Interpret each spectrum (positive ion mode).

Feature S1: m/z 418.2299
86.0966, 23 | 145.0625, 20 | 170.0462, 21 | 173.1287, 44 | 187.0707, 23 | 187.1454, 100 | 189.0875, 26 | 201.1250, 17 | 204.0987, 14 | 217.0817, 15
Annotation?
C17H32N5O7+; most likely C17H31N5O7 as [M+H]+. No structure assigned. A better scan would help confirm this. Estimated probability 0.93. It comes off at 138 s.
Structure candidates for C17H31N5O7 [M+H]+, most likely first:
0.09 CC(C)CC(NC(=O)C(N)C(C)O)C(=O)NC(CC(N)=O)C(=O)NC(C)C(=O)O (in silico)
0.03 CCC(C)C(NC(=O)C(N)C(C)O)C(=O)NC(CC(N)=O)C(=O)NC(C)C(=O)O (in silico)
0.88 none of these
Assigned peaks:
86.0966 C5H12N+
145.0625 C5H9N2O3+
173.1287 C8H17N2O2+
187.1454 C9H19N2O2+
189.0875 C7H13N2O4+
201.1250 C9H17N2O3+
204.0987 C7H14N3O4+

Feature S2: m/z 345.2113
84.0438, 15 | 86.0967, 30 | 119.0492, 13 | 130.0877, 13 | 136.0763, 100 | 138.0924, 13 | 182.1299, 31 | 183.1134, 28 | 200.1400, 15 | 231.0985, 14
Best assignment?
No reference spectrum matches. Formula: undetermined. Fragments with one fitting formula: 86.0967 C5H12N+. Commonly read as 86.0967 (leucine or isoleucine immonium), though other structures fit. It comes off at 145 s.

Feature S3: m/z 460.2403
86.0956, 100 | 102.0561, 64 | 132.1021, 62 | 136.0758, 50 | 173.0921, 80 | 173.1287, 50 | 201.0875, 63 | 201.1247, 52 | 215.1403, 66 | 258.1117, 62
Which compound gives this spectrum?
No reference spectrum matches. Formula: undetermined. Fragments with one fitting formula: 102.0561 C4H8NO2+, 86.0956 C5H12N+. Commonly read as 86.0956 (leucine or isoleucine immonium), though other structures fit. It comes off at 163 s.

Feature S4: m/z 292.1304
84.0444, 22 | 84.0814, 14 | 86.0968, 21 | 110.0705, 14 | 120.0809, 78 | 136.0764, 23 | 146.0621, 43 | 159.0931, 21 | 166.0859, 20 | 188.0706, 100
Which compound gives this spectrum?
C14H18N3O4+; most likely C14H17N3O4 as [M+H]+. No structure assigned. Estimated probability 0.84. It comes off at 163 s.
Structure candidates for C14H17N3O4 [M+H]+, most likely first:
0.32 NC(CO)C(=O)NC(Cc1c[nH]c2ccccc12)C(=O)O
0.68 none of these
Assigned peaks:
84.0444 C4H6NO+
84.0814 C5H10N+
86.0968 C5H12N+
110.0705 C5H8N3+
136.0764 C8H10NO+
146.0621 C9H8NO+
159.0931 C10H11N2+
166.0859 C9H12NO2+
188.0706 C11H10NO2+

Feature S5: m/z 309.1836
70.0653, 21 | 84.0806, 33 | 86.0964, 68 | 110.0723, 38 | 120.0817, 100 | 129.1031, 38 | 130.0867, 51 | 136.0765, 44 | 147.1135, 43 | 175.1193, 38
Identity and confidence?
Tentative composition C16H25N2O4+. Estimated probability 0.66. It comes off at 165 s.
Structure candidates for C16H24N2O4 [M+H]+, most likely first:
0.28 Bestatin, CC(C)CC(NC(=O)C(O)C(N)Cc1ccccc1)C(=O)O
0.72 none of these
Assigned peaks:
70.0653 C4H8N+
84.0806 C5H10N+
86.0964 C5H12N+
129.1031 C6H13N2O+
130.0867 C6H12NO2+
136.0765 C8H10NO+
147.1135 C6H15N2O2+

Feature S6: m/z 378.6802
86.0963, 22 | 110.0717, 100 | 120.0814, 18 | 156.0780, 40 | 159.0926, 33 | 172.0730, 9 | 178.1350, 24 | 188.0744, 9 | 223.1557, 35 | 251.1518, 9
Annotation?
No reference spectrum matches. Formula: undetermined. Fragments with one fitting formula: 86.0963 C5H12N+. Commonly read as 86.0963 (leucine or isoleucine immonium), though other structures fit. It comes off at 176 s.

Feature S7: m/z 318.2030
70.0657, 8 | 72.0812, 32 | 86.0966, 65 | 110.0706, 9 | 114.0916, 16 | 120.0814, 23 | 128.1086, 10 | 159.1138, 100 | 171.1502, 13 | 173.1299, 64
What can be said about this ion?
[M+H]+ of C14H27N3O5; a weak lead is Ser-Val-Leu, CC(C)CC(NC(=O)C(NC(=O)C(N)CO)C(C)C)C(=O)O or something close to it. Estimated probability 0.51. It comes off at 177 s.
Structure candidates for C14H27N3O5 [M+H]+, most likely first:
0.20 Ser-Val-Ile, CCC(C)C(NC(=O)C(NC(=O)C(N)CO)C(C)C)C(=O)O
0.15 Ser-Val-Leu, CC(C)CC(NC(=O)C(NC(=O)C(N)CO)C(C)C)C(=O)O
0.07 Ser-Leu-Val, CC(C)CC(NC(=O)C(N)CO)C(=O)NC(C(=O)O)C(C)C
0.58 none of these
Assigned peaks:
70.0657 C4H8N+
72.0812 C4H10N+
86.0966 C5H12N+
110.0706 C5H8N3+
114.0916 C6H12NO+
128.1086 C7H14NO+
159.1138 C7H15N2O2+
171.1502 C9H19N2O+
173.1299 C8H17N2O2+

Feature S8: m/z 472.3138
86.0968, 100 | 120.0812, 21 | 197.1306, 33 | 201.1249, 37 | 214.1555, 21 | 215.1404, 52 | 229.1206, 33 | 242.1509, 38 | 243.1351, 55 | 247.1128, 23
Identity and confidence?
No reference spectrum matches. Formula: undetermined. Fragments with one fitting formula: 86.0968 C5H12N+. Commonly read as 86.0968 (leucine or isoleucine immonium), though other structures fit. It comes off at 219 s.

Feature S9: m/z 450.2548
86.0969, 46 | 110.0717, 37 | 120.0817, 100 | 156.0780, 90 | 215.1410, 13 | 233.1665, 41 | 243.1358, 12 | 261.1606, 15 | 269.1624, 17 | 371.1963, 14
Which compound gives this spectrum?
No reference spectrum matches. Formula: undetermined. Fragments with one fitting formula: 86.0969 C5H12N+. Commonly read as 86.0969 (leucine or isoleucine immonium), though other structures fit. It comes off at 225 s.

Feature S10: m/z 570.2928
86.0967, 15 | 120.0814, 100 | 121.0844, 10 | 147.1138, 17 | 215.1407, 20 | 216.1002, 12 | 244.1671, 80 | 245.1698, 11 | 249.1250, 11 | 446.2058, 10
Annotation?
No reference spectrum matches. Formula: undetermined. Fragments with one fitting formula: 86.0967 C5H12N+. It comes off at 229 s.

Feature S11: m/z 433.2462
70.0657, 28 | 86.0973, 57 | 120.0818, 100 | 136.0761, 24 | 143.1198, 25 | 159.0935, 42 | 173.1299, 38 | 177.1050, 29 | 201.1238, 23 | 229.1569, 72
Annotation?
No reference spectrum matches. Formula: undetermined. Fragments with one fitting formula: 143.1198 C7H15N2O+, 86.0973 C5H12N+, 70.0657 C4H8N+. Commonly read as 86.0973 (leucine or isoleucine immonium), 70.0657 (proline immonium), though other structures fit. It comes off at 230 s.

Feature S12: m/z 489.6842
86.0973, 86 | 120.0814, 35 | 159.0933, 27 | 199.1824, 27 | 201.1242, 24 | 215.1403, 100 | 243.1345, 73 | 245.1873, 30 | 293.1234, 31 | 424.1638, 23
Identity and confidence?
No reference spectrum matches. Formula: undetermined. Fragments with one fitting formula: 86.0973 C5H12N+. Commonly read as 86.0973 (leucine or isoleucine immonium), though other structures fit. It comes off at 238 s.

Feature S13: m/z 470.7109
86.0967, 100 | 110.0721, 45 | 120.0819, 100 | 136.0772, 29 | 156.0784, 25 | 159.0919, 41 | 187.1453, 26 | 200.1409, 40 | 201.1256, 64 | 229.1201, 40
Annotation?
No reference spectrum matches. Formula: undetermined. Fragments with one fitting formula: 86.0967 C5H12N+. Commonly read as 86.0967 (leucine or isoleucine immonium), though other structures fit. It comes off at 240 s.

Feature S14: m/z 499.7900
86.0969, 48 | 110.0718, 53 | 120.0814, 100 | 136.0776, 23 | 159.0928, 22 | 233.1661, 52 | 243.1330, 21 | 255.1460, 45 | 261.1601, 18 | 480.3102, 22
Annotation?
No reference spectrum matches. Formula: undetermined. Fragments with one fitting formula: 136.0776 C8H10NO+, 86.0969 C5H12N+. Commonly read as 136.0776 (tyrosine immonium), though other structures fit. It comes off at 248 s.

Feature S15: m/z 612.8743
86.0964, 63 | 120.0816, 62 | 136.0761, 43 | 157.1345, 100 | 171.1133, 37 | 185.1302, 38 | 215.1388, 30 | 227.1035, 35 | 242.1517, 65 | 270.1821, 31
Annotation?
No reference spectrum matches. Formula: undetermined. Fragments with one fitting formula: 86.0964 C5H12N+. Commonly read as 86.0964 (leucine or isoleucine immonium), though other structures fit. It comes off at 248 s.

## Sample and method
Organism or sample type: Mus musculus
Mass spectrometer: maXis
Preparation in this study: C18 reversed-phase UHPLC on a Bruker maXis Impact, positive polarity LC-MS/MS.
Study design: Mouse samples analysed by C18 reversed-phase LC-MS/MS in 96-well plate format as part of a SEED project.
Sample metadata: method: C18 reversed-phase UHPLC, positive mode, maXis Impact
Title: SEED - select analysis files
MassIVE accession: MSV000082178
